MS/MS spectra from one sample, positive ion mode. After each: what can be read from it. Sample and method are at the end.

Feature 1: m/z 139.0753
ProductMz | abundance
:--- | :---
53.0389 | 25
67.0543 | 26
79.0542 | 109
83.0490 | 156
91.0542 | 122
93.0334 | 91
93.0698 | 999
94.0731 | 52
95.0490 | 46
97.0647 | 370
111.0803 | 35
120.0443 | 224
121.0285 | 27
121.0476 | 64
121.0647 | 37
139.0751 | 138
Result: The ion is C8H11O2+. A better scan would help confirm this. Estimated probability 0.98. Retention 4.0 min.
Peaks:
  m/z 79.0542 C6H7+
  m/z 83.0490 C5H7O+
  m/z 91.0542 C7H7+
  m/z 93.0334 C6H5O+
  m/z 93.0698 C7H9+
  m/z 95.0490 C6H7O+
  m/z 97.0647 C6H9O+
  m/z 139.0751 precursor

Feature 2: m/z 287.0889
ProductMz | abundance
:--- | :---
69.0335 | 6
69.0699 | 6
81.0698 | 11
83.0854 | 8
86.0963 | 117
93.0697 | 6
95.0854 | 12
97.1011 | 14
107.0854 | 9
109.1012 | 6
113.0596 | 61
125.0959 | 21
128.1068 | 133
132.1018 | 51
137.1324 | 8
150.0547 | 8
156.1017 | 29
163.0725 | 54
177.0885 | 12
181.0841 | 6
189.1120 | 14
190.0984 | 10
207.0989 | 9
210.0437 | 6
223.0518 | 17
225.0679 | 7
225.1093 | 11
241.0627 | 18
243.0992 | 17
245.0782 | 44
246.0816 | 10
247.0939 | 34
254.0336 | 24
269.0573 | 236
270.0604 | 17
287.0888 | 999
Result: Losses from the precursor: C2H2O to 245.0782. Low-mass fragments fit 156.1017 C8H14NO2+, 132.1018 C6H14NO2+, 128.1068 C7H14NO+, 125.0959 C8H13O+, 113.0596 C6H9O2+, 97.1011 C7H13+, 95.0854 C7H11+, 86.0963 C5H12N+. Possible markers: 86.0963 (leucine or isoleucine immonium). No formula scored well. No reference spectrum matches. Retention 4.0 min.

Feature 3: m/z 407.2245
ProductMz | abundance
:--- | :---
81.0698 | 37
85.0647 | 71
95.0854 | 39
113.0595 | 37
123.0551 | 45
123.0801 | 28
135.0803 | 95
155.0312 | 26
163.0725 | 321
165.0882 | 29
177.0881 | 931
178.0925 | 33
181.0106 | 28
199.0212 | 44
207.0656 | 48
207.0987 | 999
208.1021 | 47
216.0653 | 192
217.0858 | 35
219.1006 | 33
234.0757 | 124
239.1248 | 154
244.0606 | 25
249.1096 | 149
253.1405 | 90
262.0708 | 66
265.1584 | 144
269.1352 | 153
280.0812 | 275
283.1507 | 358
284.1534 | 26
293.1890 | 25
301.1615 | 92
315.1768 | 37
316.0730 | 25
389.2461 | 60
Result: C15H31N6O7+; most likely C15H30N6O7 as [M+H]+. No structure assigned. Estimated probability 0.72. Retention 4.0 min.
Chance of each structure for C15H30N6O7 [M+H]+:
  COCOCN(COC)c1nc(N(CO)COC)nc(N(COC)COC)n1 (0.49)
  none of these (0.51)
Peaks:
  m/z 85.0647 C5H9O+
  m/z 123.0551 C6H7N2O+
  m/z 135.0803 C9H11O+
  m/z 163.0725 C6H7N6+
  m/z 177.0881 C7H9N6+
  m/z 207.0987 C8H11N6O+
  m/z 216.0653 C12H10NO3+
  m/z 234.0757 C12H12NO4+
  m/z 249.1096 C12H15N3O3+•
  m/z 301.1615 C11H21N6O4+

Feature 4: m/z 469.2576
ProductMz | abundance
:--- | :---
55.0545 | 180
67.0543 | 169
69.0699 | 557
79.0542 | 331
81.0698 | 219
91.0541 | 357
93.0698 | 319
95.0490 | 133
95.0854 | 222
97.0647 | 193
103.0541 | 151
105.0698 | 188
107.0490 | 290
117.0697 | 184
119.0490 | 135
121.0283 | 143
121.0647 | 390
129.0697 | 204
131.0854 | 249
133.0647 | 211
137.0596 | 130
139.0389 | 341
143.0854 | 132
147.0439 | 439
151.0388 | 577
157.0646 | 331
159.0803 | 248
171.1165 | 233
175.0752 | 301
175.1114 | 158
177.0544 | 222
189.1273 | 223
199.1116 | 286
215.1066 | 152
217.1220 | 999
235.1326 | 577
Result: Best ion formula, uncertain: C28H37O6+. Estimated probability 0.63. Retention 4.1 min.
Peaks:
  m/z 55.0545 C4H7+
  m/z 67.0543 C5H7+
  m/z 69.0699 C5H9+
  m/z 79.0542 C6H7+
  m/z 81.0698 C6H9+
  m/z 91.0541 C7H7+
  m/z 93.0698 C7H9+
  m/z 95.0490 C6H7O+
  m/z 95.0854 C7H11+
  m/z 97.0647 C6H9O+
  m/z 103.0541 C8H7+
  m/z 105.0698 C8H9+
  m/z 107.0490 C7H7O+
  m/z 117.0697 C9H9+
  m/z 119.0490 C8H7O+
  m/z 121.0283 C7H5O2+
  m/z 121.0647 C8H9O+
  m/z 129.0697 C10H9+
  m/z 131.0854 C10H11+
  m/z 133.0647 C9H9O+
  m/z 137.0596 C8H9O2+
  m/z 139.0389 C7H7O3+
  m/z 143.0854 C11H11+
  m/z 147.0439 C9H7O2+
  m/z 151.0388 C8H7O3+
  m/z 157.0646 C11H9O+
  m/z 159.0803 C11H11O+
  m/z 171.1165 C13H15+
  m/z 175.0752 C11H11O2+
  m/z 175.1114 C12H15O+
  m/z 177.0544 C10H9O3+
  m/z 189.1273 C13H17O+
  m/z 199.1116 C14H15O+
  m/z 215.1066 C14H15O2+
  m/z 217.1220 C14H17O2+
  m/z 235.1326 C14H19O3+

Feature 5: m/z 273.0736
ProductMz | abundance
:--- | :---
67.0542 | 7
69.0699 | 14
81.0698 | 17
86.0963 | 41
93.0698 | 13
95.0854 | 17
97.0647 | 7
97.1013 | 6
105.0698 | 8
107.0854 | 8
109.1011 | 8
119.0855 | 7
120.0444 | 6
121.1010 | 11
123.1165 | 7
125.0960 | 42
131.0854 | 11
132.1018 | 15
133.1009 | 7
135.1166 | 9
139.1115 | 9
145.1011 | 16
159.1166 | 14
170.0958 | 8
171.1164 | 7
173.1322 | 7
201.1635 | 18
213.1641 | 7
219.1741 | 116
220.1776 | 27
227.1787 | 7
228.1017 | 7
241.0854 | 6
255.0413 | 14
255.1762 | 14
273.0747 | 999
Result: Low-mass fragments fit 145.1011 C11H13+, 133.1009 C10H13+, 132.1018 C6H14NO2+, 131.0854 C10H11+, 119.0855 C9H11+, 107.0854 C8H11+, 105.0698 C8H9+, 97.0647 C6H9O+, 95.0854 C7H11+, 93.0698 C7H9+, 86.0963 C5H12N+, 81.0698 C6H9+, 69.0699 C5H9+, 67.0542 C5H7+. Possible markers: 86.0963 (leucine or isoleucine immonium). No formula scored well. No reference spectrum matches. Retention 4.0 min.

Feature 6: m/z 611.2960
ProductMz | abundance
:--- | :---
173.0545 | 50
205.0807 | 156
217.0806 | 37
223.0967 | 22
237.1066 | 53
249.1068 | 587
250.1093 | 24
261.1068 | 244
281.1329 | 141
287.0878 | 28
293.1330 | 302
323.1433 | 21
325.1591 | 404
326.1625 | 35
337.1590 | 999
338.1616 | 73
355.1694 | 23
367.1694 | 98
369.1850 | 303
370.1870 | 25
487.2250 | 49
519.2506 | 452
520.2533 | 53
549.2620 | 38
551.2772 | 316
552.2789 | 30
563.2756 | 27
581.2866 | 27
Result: No formula scored well. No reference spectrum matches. Retention 4.0 min.

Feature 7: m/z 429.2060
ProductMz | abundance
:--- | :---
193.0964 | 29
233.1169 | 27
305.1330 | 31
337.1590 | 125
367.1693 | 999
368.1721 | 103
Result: C15H30N6NaO7+; most likely C15H30N6O7 as [M+Na]+. No structure assigned. This ion alone may not settle the call. Estimated probability 0.70. Retention 4.0 min.
Peaks:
  m/z 337.1590 C12H22N6NaO4+
  m/z 367.1693 C13H24N6NaO5+

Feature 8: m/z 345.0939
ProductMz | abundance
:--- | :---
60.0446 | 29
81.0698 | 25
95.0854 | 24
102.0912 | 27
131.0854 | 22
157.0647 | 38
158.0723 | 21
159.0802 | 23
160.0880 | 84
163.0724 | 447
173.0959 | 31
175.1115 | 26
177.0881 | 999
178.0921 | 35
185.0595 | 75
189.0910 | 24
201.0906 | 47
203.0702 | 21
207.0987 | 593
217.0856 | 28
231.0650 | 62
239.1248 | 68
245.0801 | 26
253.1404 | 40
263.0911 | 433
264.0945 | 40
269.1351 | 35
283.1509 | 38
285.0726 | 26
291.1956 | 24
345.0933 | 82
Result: C16H18NaO7+; most likely C16H18O7 as [M+Na]+. No structure assigned. A better scan would help confirm this. Estimated probability 0.92. Retention 4.1 min.
Peaks:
  m/z 163.0724 C8H12NaO2+
  m/z 177.0881 C9H14NaO2+
  m/z 185.0595 C12H9O2+
  m/z 201.0906 C13H13O2+
  m/z 231.0650 C13H11O4+
  m/z 263.0911 C14H15O5+
  m/z 345.0933 precursor

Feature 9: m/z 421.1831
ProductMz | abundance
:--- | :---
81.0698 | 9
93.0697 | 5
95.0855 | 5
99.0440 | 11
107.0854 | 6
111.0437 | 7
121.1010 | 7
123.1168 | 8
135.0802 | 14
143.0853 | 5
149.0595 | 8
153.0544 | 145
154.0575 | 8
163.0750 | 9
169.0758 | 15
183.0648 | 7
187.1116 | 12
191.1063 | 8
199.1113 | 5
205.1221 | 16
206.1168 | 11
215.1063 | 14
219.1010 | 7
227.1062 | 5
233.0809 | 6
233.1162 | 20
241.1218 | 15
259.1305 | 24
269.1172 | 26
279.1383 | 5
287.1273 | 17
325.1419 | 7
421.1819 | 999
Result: Losses from the precursor: C6H10O5 to 259.1305. Low-mass fragments fit 153.0544 C8H9O3+, 135.0802 C9H11O+, 123.1168 C9H15+, 99.0440 C5H7O2+, 81.0698 C6H9+. No formula scored well. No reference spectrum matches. Retention 4.1 min.

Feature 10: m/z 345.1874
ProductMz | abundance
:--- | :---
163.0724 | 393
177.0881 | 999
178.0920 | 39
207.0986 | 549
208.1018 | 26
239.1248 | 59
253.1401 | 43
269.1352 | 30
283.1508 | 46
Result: Best ion formula, uncertain: C13H25N6O5+. This ion alone may not settle the call. Estimated probability 0.77. Retention 4.0 min.
Peaks:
  m/z 163.0724 C6H7N6+
  m/z 177.0881 C7H9N6+
  m/z 239.1248 C9H15N6O2+
  m/z 253.1401 C10H17N6O2+
  m/z 283.1508 C11H19N6O3+

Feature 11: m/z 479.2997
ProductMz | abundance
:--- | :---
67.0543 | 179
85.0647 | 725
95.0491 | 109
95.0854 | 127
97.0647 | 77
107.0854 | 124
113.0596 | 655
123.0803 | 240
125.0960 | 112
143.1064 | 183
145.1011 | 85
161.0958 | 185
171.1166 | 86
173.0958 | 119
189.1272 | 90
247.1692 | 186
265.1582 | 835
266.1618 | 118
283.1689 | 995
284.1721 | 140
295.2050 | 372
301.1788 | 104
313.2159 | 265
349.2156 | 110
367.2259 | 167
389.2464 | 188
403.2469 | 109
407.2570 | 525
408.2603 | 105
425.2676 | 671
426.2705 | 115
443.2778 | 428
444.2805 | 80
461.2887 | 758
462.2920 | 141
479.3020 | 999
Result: C27H43O7+; most likely C27H42O7 as [M+H]+. No structure assigned. Class: Steroids and steroid derivatives. Estimated probability 0.86. Retention 4.0 min.
Peaks:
  m/z 67.0543 C5H7+
  m/z 85.0647 C5H9O+
  m/z 95.0491 C6H7O+
  m/z 95.0854 C7H11+
  m/z 97.0647 C6H9O+
  m/z 107.0854 C8H11+
  m/z 113.0596 C6H9O2+
  m/z 123.0803 C8H11O+
  m/z 125.0960 C8H13O+
  m/z 143.1064 C8H15O2+
  m/z 145.1011 C11H13+
  m/z 161.0958 C11H13O+
  m/z 171.1166 C13H15+
  m/z 173.0958 C12H13O+
  m/z 189.1272 C13H17O+
  m/z 247.1692 C16H23O2+
  m/z 301.1788 C19H25O3+
  m/z 313.2159 C21H29O2+
  m/z 349.2156 C24H29O2+
  m/z 367.2259 C24H31O3+
  m/z 389.2464 C27H33O2+
  m/z 403.2469 C24H35O5+
  m/z 407.2570 C27H35O3+
  m/z 425.2676 C27H37O4+
  m/z 443.2778 C27H39O5+
  m/z 461.2887 C27H41O6+
  m/z 479.3020 precursor

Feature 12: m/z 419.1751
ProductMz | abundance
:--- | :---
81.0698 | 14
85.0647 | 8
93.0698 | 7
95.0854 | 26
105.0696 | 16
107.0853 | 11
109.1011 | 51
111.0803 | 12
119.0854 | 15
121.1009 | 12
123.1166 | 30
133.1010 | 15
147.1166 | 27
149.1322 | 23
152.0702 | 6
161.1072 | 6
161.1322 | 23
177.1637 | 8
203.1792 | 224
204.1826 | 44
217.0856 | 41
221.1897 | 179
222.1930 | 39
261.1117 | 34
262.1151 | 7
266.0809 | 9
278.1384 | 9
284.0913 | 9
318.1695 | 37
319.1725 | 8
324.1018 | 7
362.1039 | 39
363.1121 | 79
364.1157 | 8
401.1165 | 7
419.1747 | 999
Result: Losses from the precursor: C4H8 to 363.1121. Low-mass fragments fit 161.1322 C12H17+, 149.1322 C11H17+, 147.1166 C11H15+, 133.1010 C10H13+, 123.1166 C9H15+, 119.0854 C9H11+, 111.0803 C7H11O+, 109.1011 C8H13+, 105.0696 C8H9+, 95.0854 C7H11+, 81.0698 C6H9+. No formula scored well. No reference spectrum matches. Retention 3.9 min.

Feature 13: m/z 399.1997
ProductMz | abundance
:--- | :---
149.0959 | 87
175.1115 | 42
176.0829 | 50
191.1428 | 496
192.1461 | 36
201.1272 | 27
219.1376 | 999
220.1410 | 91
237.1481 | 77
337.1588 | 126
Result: Losses from the precursor: C6H12O6 to 219.1376. Low-mass fragments fit 149.0959 C10H13O+. Formula candidates: C20H31O8+ (score 0.13, explains 72%). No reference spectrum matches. Retention 4.1 min.

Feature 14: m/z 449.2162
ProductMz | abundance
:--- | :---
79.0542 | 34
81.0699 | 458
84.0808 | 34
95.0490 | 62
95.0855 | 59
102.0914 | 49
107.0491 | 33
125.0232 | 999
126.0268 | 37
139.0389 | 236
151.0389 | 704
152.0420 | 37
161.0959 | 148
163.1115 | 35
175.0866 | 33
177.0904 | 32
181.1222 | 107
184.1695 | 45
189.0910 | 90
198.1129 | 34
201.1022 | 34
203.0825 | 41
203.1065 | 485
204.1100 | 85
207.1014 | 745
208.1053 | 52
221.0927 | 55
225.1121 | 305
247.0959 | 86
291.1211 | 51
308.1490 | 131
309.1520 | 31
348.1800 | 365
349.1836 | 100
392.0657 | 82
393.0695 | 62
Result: Best ion formula, uncertain: C24H33O8+. Estimated probability 0.88. Retention 4.0 min.
Peaks:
  m/z 81.0699 C6H9+
  m/z 95.0490 C6H7O+
  m/z 95.0855 C7H11+
  m/z 125.0232 C6H5O3+
  m/z 139.0389 C7H7O3+
  m/z 151.0389 C8H7O3+
  m/z 161.0959 C11H13O+
  m/z 181.1222 C11H17O2+
  m/z 189.0910 C12H13O2+
  m/z 203.1065 C13H15O2+
  m/z 207.1014 C12H15O3+
  m/z 225.1121 C12H17O4+
  m/z 247.0959 C14H15O4+

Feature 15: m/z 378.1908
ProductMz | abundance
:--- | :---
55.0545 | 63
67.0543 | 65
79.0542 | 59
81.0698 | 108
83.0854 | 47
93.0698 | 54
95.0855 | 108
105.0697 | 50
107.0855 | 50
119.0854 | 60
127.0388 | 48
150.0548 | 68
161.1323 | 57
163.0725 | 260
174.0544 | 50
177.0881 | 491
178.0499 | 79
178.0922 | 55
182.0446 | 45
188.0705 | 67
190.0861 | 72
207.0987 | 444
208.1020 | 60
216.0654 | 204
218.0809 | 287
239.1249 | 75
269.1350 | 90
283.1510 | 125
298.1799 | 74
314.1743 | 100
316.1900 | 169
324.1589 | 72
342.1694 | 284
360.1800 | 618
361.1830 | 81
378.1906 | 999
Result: Best ion formula, uncertain: C20H28NO6+. Estimated probability 0.78. Retention 4.0 min.
Peaks:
  m/z 55.0545 C4H7+
  m/z 67.0543 C5H7+
  m/z 79.0542 C6H7+
  m/z 81.0698 C6H9+
  m/z 83.0854 C6H11+
  m/z 93.0698 C7H9+
  m/z 95.0855 C7H11+
  m/z 105.0697 C8H9+
  m/z 107.0855 C8H11+
  m/z 119.0854 C9H11+
  m/z 127.0388 C6H7O3+
  m/z 150.0548 C8H8NO2+
  m/z 161.1323 C12H17+
  m/z 174.0544 C10H8NO2+
  m/z 178.0499 C9H8NO3+
  m/z 182.0446 C8H8NO4+
  m/z 188.0705 C11H10NO2+
  m/z 190.0861 C11H12NO2+
  m/z 216.0654 C12H10NO3+
  m/z 218.0809 C12H12NO3+
  m/z 298.1799 C19H24NO2+
  m/z 314.1743 C19H24NO3+
  m/z 316.1900 C19H26NO3+
  m/z 324.1589 C20H22NO3+
  m/z 342.1694 C20H24NO4+
  m/z 360.1800 C20H26NO5+
  m/z 378.1906 precursor

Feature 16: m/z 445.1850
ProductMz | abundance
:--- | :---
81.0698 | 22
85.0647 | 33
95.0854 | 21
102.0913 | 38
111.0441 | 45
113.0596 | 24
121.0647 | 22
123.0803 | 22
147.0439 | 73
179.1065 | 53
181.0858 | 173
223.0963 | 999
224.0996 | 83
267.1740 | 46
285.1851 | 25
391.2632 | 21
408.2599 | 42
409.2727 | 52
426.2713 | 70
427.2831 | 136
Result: Best ion formula, uncertain: C24H29O8+. Estimated probability 0.78. Retention 4.0 min.
Peaks:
  m/z 111.0441 C6H7O2+
  m/z 147.0439 C9H7O2+
  m/z 179.1065 C11H15O2+
  m/z 181.0858 C10H13O3+
  m/z 223.0963 C12H15O4+
  m/z 267.1740 C19H23O+

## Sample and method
Source: Alternaria
MS platform: Q Exactive
Material: fungal culture extract
Method: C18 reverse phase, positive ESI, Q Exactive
Time: 3 weeks
Extract: ethyl acetate
Project: Chemical and Genetic Fungal Diversity
Tags: LCMS, ALTERNARIA
